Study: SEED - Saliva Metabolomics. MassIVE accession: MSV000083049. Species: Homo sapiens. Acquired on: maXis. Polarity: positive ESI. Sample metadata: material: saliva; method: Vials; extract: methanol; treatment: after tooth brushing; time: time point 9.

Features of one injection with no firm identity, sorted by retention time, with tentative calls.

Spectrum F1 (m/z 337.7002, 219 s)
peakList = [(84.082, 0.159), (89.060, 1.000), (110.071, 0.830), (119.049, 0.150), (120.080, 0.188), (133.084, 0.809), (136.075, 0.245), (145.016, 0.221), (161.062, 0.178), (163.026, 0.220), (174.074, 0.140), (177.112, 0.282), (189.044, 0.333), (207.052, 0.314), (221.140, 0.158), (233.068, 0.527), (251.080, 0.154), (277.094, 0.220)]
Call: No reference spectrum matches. No formula scored well. Fragments with one fitting formula: 89.060 C4H9O2+, 84.082 C5H10N+.

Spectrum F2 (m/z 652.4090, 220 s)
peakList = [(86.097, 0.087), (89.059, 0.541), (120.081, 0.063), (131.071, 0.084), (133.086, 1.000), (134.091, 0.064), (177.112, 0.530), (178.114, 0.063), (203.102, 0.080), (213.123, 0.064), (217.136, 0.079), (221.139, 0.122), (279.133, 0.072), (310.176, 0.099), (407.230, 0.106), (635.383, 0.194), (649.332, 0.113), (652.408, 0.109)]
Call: Likely HO-PEG14-OH, OCCOCCOCCOCCOCCOCCOCCOCCOCCOCCOCCOCCOCCOCCO (C28H58O15, [M+NH4]+). Likely class: Organooxygen compounds. This scan alone may not settle the call. Estimated probability 0.77.
Chance of each structure for C28H58O15 [M+NH4]+: HO-PEG14-OH, OCCOCCOCCOCCOCCOCCOCCOCCOCCOCCOCCOCCOCCOCCO (77%); other (23%)
Assigned peaks: 89.059 C4H9O2+; 131.071 C6H11O3+; 133.086 C6H13O3+; 177.112 C8H17O4+; 221.139 C10H21O5+; 635.383 C28H59O15+ (NH3 lost); 652.408 C28H62NO15+ (precursor)

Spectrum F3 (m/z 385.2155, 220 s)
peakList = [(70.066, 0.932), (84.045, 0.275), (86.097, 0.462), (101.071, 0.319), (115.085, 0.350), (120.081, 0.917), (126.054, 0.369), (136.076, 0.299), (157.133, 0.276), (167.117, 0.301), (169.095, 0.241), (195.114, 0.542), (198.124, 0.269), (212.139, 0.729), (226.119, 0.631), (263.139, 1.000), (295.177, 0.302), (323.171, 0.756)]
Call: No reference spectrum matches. No formula scored well. Fragments with one fitting formula: 115.085 C5H11N2O+, 101.071 C4H9N2O+, 86.097 C5H12N+, 70.066 C4H8N+.

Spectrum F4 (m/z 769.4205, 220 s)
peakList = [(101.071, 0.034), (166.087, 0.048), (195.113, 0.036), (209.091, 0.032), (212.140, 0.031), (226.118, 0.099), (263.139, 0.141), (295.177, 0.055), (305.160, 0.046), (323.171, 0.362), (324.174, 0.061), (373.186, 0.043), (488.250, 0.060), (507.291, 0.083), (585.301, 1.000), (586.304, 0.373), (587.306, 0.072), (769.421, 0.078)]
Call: C38H57N8O9+; most likely C38H56N8O9 as [M+H]+. No structure assigned. Estimated probability 0.79.
Chance of each structure for C38H56N8O9 [M+H]+: CCC(C)C(N)C(=O)NC(C)C(=O)N1CCCC1C(=O)N1CCCC1C(=O)NC(CCC(N)=O)C(=O)N1CCCC1C(=O)NC(Cc1ccccc1)C(=O)O (in silico) (14%); other (86%)
Assigned peaks: 166.087 C9H12NO2+; 769.421 C38H57N8O9+ (precursor)

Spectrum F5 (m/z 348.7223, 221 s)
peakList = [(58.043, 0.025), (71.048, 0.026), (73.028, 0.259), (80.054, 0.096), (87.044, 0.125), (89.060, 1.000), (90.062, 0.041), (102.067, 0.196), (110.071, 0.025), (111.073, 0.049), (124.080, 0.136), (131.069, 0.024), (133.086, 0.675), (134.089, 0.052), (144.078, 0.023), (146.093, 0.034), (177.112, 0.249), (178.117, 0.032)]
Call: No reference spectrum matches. No formula scored well. Fragments with one fitting formula: 89.060 C4H9O2+, 87.044 C4H7O2+, 73.028 C3H5O2+.

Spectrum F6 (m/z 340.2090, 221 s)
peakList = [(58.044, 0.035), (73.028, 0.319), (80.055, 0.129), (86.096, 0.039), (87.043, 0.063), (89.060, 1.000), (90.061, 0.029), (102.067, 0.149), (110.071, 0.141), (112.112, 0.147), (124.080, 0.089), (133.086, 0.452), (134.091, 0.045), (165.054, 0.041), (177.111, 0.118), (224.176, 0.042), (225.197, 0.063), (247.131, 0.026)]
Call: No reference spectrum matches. No formula scored well. Fragments with one fitting formula: 112.112 C7H14N+, 89.060 C4H9O2+, 87.043 C4H7O2+, 73.028 C3H5O2+.

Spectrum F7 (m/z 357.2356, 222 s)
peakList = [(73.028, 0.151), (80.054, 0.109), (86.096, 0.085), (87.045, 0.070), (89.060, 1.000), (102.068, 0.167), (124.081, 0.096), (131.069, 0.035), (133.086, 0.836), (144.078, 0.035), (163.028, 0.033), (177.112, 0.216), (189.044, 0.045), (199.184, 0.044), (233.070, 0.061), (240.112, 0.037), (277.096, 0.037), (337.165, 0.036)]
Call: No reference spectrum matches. No formula scored well. Fragments with one fitting formula: 89.060 C4H9O2+, 87.045 C4H7O2+, 86.096 C5H12N+, 73.028 C3H5O2+.

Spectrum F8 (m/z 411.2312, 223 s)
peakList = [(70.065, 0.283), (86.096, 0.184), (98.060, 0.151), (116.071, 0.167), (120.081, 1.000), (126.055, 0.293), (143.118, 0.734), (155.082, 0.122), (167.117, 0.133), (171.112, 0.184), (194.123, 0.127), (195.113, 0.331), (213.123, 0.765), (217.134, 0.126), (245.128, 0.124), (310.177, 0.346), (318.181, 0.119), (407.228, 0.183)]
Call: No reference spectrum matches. No formula scored well. Fragments with one fitting formula: 116.071 C5H10NO2+, 86.096 C5H12N+, 70.065 C4H8N+.

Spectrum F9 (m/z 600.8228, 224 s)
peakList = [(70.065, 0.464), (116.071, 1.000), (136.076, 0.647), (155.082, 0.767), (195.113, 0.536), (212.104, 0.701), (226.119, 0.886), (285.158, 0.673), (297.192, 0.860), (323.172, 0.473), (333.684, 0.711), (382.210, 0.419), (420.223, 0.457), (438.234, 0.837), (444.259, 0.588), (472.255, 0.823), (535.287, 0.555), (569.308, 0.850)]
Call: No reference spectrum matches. No formula scored well. Fragments with one fitting formula: 116.071 C5H10NO2+, 70.065 C4H8N+.

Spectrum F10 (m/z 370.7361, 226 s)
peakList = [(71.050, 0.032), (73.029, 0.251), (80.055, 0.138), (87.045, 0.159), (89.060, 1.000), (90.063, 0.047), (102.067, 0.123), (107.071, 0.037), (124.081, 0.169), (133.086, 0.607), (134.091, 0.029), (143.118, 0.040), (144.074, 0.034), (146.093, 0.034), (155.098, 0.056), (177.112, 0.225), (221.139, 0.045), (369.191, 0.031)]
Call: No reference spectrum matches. No formula scored well. Fragments with one fitting formula: 89.060 C4H9O2+, 87.045 C4H7O2+, 73.029 C3H5O2+.

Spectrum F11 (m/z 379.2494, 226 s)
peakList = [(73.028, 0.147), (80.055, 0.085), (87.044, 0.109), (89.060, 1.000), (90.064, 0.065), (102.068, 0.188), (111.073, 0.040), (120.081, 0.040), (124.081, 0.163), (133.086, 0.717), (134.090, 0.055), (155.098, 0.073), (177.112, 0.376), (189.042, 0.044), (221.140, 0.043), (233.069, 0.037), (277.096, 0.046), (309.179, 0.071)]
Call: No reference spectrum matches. No formula scored well. Fragments with one fitting formula: 89.060 C4H9O2+, 87.044 C4H7O2+, 73.028 C3H5O2+.

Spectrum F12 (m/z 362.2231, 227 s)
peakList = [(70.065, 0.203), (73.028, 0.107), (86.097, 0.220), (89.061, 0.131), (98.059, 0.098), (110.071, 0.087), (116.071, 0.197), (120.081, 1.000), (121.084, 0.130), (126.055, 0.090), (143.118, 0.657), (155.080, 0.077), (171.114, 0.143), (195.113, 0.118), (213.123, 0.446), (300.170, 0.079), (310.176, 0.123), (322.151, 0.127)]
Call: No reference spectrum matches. No formula scored well. Fragments with one fitting formula: 116.071 C5H10NO2+, 89.061 C4H9O2+, 86.097 C5H12N+, 73.028 C3H5O2+, 70.065 C4H8N+.

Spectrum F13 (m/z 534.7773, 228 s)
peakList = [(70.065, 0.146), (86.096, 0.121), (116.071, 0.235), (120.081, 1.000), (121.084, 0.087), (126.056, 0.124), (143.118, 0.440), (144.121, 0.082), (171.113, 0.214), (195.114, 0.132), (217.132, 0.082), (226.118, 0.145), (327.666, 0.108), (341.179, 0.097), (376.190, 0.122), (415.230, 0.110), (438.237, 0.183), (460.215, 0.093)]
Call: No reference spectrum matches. No formula scored well. Fragments with one fitting formula: 116.071 C5H10NO2+, 86.096 C5H12N+, 70.065 C4H8N+.

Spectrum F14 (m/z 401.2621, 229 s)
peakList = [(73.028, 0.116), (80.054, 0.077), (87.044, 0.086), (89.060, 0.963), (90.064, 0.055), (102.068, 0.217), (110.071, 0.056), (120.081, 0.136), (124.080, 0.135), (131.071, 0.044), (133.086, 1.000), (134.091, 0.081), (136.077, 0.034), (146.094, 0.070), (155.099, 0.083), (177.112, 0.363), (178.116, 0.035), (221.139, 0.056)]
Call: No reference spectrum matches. No formula scored well. Fragments with one fitting formula: 89.060 C4H9O2+, 87.044 C4H7O2+, 73.028 C3H5O2+.

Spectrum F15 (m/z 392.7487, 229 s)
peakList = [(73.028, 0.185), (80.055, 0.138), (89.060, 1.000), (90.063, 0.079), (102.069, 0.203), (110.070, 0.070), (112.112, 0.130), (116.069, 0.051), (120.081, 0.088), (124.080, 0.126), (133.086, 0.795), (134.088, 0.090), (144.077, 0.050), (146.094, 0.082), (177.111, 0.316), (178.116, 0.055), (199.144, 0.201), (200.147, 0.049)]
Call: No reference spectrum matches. No formula scored well. Fragments with one fitting formula: 116.069 C5H10NO2+, 112.112 C7H14N+, 89.060 C4H9O2+, 73.028 C3H5O2+.

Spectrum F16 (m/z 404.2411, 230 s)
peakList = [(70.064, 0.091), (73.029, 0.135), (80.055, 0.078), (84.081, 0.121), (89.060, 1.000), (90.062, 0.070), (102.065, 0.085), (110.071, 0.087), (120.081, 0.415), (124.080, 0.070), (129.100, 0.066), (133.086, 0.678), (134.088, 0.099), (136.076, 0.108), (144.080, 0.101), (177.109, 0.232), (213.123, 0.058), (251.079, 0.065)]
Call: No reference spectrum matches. No formula scored well. Fragments with one fitting formula: 89.060 C4H9O2+, 84.081 C5H10N+, 73.029 C3H5O2+, 70.064 C4H8N+.

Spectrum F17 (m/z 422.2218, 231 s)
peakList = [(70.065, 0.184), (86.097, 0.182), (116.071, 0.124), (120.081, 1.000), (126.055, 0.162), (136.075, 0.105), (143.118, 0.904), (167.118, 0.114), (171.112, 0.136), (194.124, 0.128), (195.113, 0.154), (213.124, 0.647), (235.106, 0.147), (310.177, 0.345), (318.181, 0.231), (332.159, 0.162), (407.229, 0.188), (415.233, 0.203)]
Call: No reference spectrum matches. No formula scored well. Fragments with one fitting formula: 116.071 C5H10NO2+, 86.097 C5H12N+, 70.065 C4H8N+.

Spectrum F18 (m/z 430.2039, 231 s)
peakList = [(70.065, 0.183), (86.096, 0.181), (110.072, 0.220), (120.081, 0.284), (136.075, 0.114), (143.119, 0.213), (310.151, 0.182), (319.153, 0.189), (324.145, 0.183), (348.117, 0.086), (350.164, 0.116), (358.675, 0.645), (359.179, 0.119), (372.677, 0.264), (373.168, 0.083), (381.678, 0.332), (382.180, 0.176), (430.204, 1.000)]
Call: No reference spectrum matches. No formula scored well. Fragments with one fitting formula: 86.096 C5H12N+, 70.065 C4H8N+.

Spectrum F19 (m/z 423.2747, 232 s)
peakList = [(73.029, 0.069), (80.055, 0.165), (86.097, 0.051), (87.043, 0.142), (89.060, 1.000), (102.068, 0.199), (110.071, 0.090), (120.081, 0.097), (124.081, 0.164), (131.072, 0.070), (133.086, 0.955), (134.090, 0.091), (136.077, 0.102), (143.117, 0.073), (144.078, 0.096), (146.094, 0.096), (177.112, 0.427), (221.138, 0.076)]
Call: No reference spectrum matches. No formula scored well. Fragments with one fitting formula: 89.060 C4H9O2+, 87.043 C4H7O2+, 86.097 C5H12N+, 73.029 C3H5O2+.

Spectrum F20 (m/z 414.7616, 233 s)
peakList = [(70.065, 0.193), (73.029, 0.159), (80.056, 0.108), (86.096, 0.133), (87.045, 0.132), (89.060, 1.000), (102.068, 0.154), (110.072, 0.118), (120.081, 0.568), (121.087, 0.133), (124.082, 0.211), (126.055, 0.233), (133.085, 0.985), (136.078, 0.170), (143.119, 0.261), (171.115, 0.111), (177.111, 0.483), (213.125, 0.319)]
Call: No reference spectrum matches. No formula scored well. Fragments with one fitting formula: 89.060 C4H9O2+, 87.045 C4H7O2+, 86.096 C5H12N+, 73.029 C3H5O2+, 70.065 C4H8N+.

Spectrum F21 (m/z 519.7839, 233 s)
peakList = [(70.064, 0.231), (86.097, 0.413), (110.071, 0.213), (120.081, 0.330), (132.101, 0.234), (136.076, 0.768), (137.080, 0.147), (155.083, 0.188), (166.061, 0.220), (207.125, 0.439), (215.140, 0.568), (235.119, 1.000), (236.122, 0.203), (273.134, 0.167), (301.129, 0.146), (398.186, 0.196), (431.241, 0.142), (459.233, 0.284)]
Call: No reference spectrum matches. No formula scored well. Fragments with one fitting formula: 86.097 C5H12N+, 70.064 C4H8N+.

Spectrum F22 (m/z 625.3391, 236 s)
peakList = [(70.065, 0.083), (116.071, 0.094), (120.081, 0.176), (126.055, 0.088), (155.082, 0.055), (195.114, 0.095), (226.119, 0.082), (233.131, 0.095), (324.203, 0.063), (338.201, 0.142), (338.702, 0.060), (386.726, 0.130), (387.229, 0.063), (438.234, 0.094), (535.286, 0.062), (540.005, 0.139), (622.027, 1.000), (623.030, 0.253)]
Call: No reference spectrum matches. No formula scored well. Fragments with one fitting formula: 116.071 C5H10NO2+, 70.065 C4H8N+.

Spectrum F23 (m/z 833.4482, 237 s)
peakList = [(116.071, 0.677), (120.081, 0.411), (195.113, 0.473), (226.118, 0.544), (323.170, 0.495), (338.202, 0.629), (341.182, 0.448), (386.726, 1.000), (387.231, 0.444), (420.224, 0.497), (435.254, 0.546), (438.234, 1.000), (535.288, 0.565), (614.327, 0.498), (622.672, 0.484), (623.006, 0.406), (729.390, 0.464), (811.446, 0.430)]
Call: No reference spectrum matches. No formula scored well. Fragments with one fitting formula: 116.071 C5H10NO2+.

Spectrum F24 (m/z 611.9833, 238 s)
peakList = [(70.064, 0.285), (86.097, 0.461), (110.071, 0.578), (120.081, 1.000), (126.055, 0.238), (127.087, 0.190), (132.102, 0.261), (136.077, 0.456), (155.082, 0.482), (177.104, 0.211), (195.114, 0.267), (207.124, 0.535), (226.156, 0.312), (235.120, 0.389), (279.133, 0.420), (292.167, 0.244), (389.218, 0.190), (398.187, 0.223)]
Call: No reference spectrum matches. No formula scored well. Fragments with one fitting formula: 86.097 C5H12N+, 70.064 C4H8N+.

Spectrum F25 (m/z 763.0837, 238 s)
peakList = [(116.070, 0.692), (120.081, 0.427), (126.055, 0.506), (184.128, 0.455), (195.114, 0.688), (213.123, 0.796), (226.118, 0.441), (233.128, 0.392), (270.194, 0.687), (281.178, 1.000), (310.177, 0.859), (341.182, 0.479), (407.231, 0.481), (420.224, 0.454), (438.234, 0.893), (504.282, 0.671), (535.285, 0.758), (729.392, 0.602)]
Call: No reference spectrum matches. No formula scored well. Fragments with one fitting formula: 116.070 C5H10NO2+.
